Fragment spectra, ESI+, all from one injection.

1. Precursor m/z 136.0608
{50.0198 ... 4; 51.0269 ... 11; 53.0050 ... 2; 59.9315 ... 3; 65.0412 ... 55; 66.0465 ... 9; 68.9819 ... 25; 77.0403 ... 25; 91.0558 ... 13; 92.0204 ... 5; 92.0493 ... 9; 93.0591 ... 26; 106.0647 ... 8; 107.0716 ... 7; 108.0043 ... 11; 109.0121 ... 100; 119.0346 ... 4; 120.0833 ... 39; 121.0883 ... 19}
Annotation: Ion formula C5H6N5+; adduct and structure open. Much of the strong signal is not assigned to this ion. RT 40.0 min.

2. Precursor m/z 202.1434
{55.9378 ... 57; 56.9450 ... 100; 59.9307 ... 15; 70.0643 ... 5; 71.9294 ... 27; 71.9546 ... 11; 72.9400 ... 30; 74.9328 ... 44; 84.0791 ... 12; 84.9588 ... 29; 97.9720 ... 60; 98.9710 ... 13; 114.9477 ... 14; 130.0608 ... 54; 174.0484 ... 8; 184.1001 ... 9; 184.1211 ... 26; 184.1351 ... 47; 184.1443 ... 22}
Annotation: Best ion formula, uncertain: C10H20NO3+. Much of the strong signal is not assigned to this ion. RT 40.5 min.

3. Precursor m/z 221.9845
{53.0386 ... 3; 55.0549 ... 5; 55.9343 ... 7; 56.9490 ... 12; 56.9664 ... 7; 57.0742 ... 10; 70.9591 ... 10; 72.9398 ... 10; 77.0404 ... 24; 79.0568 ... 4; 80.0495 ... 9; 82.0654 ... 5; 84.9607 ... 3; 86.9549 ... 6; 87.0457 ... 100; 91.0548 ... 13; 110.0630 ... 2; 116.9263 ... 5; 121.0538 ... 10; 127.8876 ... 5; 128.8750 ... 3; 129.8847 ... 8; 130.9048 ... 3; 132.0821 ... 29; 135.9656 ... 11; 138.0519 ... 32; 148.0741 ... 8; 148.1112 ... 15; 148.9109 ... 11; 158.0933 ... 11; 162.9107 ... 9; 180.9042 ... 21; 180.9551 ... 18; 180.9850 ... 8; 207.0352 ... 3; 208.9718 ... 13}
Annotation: No formula scored well. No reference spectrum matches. RT 40.6 min.

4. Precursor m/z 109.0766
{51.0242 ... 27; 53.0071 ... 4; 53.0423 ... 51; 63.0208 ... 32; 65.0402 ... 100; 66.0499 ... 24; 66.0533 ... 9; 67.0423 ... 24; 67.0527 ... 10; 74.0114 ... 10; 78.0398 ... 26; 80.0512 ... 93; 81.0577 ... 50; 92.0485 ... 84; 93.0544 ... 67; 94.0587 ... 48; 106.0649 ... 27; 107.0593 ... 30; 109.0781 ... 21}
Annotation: No formula scored well. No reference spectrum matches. RT 40.0 min.

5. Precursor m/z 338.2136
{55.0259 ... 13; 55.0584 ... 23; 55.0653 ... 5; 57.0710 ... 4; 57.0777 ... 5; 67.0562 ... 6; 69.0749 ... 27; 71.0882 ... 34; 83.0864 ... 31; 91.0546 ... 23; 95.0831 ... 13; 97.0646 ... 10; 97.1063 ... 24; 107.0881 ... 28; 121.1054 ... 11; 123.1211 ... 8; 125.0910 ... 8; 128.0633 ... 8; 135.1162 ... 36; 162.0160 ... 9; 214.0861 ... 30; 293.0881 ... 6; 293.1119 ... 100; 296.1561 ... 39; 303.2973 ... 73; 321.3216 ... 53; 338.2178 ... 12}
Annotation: Fragments with one fitting formula: 91.0546 C7H7+, 83.0864 C6H11+. No formula scored well. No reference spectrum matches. RT 39.8 min.

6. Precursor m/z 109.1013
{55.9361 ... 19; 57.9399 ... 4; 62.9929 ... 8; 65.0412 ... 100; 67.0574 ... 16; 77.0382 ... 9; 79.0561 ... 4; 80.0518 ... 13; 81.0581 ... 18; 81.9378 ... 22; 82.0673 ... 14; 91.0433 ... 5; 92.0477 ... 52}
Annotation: Best ion formula, uncertain: C8H13+. This spectrum alone may not be enough to confirm it. Much of the strong signal is not assigned to this ion. RT 40.5 min.

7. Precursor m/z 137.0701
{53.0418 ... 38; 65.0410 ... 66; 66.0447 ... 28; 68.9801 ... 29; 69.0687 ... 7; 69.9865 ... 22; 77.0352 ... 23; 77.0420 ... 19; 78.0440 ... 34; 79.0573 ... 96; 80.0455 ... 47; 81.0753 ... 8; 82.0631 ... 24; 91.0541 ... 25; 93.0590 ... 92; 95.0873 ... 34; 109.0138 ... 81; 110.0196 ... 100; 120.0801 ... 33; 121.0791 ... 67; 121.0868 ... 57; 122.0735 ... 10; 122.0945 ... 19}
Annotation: Fragments with one fitting formula: 91.0541 C7H7+. No formula scored well. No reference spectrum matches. RT 39.9 min.

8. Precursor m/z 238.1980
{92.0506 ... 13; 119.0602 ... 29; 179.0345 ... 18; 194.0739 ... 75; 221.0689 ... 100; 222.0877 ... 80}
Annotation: No formula scored well. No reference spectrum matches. RT 39.8 min.

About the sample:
Source given for the study: vinegar
Acquired on: Agilent 5977B,  TripleTOF5600
Material: commercial vinegar
Data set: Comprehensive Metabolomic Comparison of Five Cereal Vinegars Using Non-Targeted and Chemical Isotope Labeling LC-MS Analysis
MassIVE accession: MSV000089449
